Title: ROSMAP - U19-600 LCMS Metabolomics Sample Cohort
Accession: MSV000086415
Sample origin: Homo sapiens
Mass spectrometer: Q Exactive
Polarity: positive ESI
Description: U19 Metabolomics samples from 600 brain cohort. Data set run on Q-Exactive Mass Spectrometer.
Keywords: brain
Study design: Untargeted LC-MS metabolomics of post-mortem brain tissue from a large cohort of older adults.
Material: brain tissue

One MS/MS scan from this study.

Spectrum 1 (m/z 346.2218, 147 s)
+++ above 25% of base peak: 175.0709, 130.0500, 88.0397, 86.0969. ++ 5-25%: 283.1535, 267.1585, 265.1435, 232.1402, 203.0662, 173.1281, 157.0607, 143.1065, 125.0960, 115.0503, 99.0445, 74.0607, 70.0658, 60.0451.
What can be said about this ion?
Best ion formula, uncertain: C17H32NO6+. A better scan would help confirm this.
Peak formulas, by exact mass: 99.0445 C5H7O2+ | 125.0960 C8H13O+ | 143.1065 C8H15O2+ | 265.1435 C15H21O4+ | 283.1535 C15H23O5+
